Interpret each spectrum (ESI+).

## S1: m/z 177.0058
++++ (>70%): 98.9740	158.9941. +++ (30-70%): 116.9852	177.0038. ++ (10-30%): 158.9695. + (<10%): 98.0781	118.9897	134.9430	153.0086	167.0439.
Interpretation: Likely inorganic or metal-containing ion. (p = 0.80). RT 169 s.

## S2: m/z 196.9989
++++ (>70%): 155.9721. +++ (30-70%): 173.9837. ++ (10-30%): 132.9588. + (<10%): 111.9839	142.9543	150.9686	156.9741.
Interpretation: Likely inorganic or metal-containing ion. (p = 0.80). RT 172 s.

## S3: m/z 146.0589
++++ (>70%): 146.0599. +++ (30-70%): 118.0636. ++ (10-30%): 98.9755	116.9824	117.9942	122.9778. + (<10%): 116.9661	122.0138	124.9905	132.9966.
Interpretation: Best ion formula, uncertain: C9H8NO+. RT 172 s.

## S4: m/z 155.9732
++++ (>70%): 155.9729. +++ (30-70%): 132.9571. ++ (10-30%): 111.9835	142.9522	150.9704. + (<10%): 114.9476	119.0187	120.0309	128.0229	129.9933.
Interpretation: Likely inorganic or metal-containing ion. (p = 0.80). RT 173 s.

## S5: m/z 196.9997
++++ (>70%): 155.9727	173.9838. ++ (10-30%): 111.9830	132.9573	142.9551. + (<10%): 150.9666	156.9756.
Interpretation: Likely inorganic or metal-containing ion. (p = 0.80). RT 173 s.

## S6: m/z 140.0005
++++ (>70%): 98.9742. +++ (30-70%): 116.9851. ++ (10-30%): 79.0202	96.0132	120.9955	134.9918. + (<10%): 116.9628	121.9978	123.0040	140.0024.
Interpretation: Likely inorganic or metal-containing ion. (p = 0.80). RT 174 s.

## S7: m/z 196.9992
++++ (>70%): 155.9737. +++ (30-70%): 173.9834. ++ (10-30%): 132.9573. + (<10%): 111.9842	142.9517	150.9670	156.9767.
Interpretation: Likely inorganic or metal-containing ion. (p = 0.80). RT 174 s.

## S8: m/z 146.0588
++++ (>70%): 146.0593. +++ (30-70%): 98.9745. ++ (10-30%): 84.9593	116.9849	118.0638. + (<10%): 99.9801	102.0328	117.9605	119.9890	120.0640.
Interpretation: Mass differences fit CO to 118.0638. Fragments with one fitting formula: 118.0638 C8H8N+, 102.0328 C7H4N+. No confident formula. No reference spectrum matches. RT 175 s.

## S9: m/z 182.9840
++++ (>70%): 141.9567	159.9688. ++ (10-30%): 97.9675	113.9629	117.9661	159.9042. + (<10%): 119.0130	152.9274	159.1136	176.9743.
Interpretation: Likely inorganic or metal-containing ion. (p = 0.80). RT 175 s.

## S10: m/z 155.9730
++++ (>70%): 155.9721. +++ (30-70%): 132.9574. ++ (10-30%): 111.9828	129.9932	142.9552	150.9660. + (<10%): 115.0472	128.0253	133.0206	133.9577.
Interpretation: Likely inorganic or metal-containing ion. (p = 0.80). RT 175 s.

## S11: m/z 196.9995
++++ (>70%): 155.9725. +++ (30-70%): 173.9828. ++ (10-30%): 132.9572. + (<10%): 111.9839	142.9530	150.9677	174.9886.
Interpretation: Likely inorganic or metal-containing ion. (p = 0.80). RT 175 s.

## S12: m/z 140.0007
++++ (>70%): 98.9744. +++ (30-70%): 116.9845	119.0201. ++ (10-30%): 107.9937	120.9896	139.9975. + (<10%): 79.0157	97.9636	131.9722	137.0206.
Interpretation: Likely inorganic or metal-containing ion. A better scan would help confirm this. (p = 0.73). RT 176 s.

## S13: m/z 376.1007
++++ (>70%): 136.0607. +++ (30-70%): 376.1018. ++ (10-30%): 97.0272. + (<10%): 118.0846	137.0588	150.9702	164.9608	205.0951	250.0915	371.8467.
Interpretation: Ion C12H19N5O7P+, likely [M+H]+ of C12H18N5O7P; structure open. A better scan would help confirm this. (p = 0.90). RT 176 s.
Peak formulas, by exact mass: 97.0272 = C5H5O2+; 118.0846 = C5H12NO2+; 136.0607 = C5H6N5+; 205.0951 = C11H13N2O2+; 376.1018 = C12H19N5O7P+ precursor
Candidates for C12H18N5O7P [M+H]+, with the chance of each: CCOP(=O)(O)OCC1OC(n2cnc3c(N)ncnc32)C(O)C1O, p=0.21; something else, p=0.79

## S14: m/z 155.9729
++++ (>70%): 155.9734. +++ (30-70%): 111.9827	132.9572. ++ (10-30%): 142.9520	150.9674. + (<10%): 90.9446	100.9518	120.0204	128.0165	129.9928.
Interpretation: Likely inorganic or metal-containing ion. (p = 0.80). RT 176 s.

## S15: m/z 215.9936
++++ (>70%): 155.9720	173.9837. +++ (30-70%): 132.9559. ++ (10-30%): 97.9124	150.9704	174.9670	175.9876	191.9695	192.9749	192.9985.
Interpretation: Likely inorganic or metal-containing ion. (p = 0.80). RT 177 s.

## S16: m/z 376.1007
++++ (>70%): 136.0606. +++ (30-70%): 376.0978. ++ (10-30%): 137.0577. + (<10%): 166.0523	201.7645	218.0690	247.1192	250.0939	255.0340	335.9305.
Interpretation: Ion C12H19N5O7P+, likely [M+H]+ of C12H18N5O7P; structure open. A better scan would help confirm this. (p = 0.90). RT 177 s.
Peak formulas, by exact mass: 250.0939 = C8H17N3O4P+; 376.0978 = C12H19N5O7P+ precursor
Candidates for C12H18N5O7P [M+H]+, with the chance of each: CCOP(=O)(O)OCC1OC(n2cnc3c(N)ncnc32)C(O)C1O, p=0.21; something else, p=0.79

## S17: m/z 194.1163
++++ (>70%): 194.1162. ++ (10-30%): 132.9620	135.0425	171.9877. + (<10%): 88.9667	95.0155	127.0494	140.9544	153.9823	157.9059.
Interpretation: Best ion formula, uncertain: C11H16NO2+. A better scan would help confirm this. RT 177 s.

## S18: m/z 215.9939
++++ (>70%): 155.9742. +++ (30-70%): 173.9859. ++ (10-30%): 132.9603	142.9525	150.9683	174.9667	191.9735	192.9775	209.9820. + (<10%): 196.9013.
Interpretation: Likely inorganic or metal-containing ion. (p = 0.80). RT 179 s.

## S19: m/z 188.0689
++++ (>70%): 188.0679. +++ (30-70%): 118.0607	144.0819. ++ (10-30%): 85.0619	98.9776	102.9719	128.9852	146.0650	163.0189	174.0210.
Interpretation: Best ion formula, uncertain: C11H10NO2+. A better scan would help confirm this. Much of the strong signal is not assigned to this ion. RT 179 s.

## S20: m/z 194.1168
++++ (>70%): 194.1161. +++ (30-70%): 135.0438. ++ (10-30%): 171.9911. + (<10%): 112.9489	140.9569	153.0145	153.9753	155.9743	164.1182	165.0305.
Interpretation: Best ion formula, uncertain: C11H16NO2+. RT 179 s.

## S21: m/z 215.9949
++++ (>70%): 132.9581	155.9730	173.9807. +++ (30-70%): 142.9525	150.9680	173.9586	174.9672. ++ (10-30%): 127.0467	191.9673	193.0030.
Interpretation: Likely inorganic or metal-containing ion. (p = 0.80). RT 180 s.

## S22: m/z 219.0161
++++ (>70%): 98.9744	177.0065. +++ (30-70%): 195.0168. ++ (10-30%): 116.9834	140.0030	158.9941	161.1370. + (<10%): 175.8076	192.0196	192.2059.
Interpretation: Likely metal adduct ion. (p = 0.79). RT 180 s.

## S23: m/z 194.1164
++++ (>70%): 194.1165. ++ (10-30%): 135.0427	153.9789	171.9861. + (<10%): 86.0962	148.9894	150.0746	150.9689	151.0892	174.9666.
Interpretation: Best ion formula, uncertain: C11H16NO2+. RT 181 s.

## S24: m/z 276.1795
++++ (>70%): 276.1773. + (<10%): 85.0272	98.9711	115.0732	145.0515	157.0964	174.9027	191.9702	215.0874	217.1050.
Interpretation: Composition C13H26NO5+; not identified further. A better scan would help confirm this. RT 183 s.

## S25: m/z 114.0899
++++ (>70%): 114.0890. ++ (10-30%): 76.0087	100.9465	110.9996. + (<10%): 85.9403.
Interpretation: Likely inorganic or metal-containing ion. A better scan would help confirm this. (p = 0.78). RT 184 s.

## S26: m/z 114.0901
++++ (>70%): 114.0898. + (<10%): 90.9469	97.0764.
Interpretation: Likely inorganic or metal-containing ion. A better scan would help confirm this. (p = 0.78). RT 184 s.

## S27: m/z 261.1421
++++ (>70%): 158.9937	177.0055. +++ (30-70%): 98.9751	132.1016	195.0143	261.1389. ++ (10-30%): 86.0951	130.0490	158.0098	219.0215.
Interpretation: Fragments with one fitting formula: 132.1016 C6H14NO2+, 130.0490 C5H8NO3+, 86.0951 C5H12N+. Often a marker: 86.0951 (leucine or isoleucine immonium); isomers are possible. No confident formula. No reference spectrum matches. RT 185 s.

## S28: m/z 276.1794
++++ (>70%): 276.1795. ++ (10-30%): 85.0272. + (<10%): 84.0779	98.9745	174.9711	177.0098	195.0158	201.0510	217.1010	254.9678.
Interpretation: Composition C13H26NO5+; not identified further. A better scan would help confirm this. RT 185 s.

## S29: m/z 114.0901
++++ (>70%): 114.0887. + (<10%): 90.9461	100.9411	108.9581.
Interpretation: Likely inorganic or metal-containing ion. (p = 0.80). RT 186 s.

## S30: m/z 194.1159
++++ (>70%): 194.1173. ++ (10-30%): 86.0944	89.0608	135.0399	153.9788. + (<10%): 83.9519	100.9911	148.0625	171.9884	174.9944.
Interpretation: Composition C11H16NO2+; not identified further. A better scan would help confirm this. RT 186 s.

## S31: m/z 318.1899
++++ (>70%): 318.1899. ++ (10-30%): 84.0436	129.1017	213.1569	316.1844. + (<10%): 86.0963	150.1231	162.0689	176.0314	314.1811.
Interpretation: Fragments with one fitting formula: 86.0963 C5H12N+, 84.0436 C4H6NO+. Often a marker: 86.0963 (leucine or isoleucine immonium), 84.0436 (glutamate or glutamine fragment); isomers are possible. No confident formula. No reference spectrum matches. RT 188 s.

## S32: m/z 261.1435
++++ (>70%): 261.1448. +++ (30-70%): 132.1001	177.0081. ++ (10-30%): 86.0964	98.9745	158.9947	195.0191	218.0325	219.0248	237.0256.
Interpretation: Composition C11H21N2O5+; not identified further. A better scan would help confirm this. RT 189 s.

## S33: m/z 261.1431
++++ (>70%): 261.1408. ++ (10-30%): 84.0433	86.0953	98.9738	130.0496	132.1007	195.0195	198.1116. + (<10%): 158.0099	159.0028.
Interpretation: Tentatively gamma-Glutamylleucine, CC(C)CC(NC(=O)CCC(N)C(=O)O)C(=O)O or a related isomer (C11H20N2O5, [M+H]+). RT 190 s.

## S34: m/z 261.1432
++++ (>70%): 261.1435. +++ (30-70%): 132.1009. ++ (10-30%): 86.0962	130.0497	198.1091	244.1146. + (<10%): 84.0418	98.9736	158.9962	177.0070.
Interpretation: Tentatively gamma-Glutamylleucine, CC(C)CC(NC(=O)CCC(N)C(=O)O)C(=O)O or a related isomer (C11H20N2O5, [M+H]+). Likely class: Carboxylic acids and derivatives. (p = 0.58). RT 191 s.
Peak formulas, by exact mass: 86.0962 = C5H12N+; 130.0497 = C5H8NO3+; 132.1009 = C6H14NO2+; 244.1146 = C11H18NO5+ (NH3 lost); 261.1435 = C11H21N2O5+ precursor
Candidates for C11H20N2O5 [M+H]+, with the chance of each: gamma-Glutamylleucine, CC(C)CC(NC(=O)CCC(N)C(=O)O)C(=O)O, p=0.43; gamma-Glu-Ile, CCC(C)C(NC(=O)CCC(N)C(=O)O)C(=O)O, p=0.22; 2-[[(4S)-4-amino-4-carboxybutanoyl]amino]hexanoic acid, CCCCC(NC(=O)CCC(N)C(=O)O)C(=O)O, p=0.07; something else, p=0.28

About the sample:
Organism or sample type: Mus musculus
Instrument: Bruker impact HD (Q-TOF)
Study design: Untargeted metabolomics of maternal and fetal samples from mice at embryonic day 15.5 in a maternal immune stimulation (MIA) pregnancy model.
Time: embryonic day 15.5
Data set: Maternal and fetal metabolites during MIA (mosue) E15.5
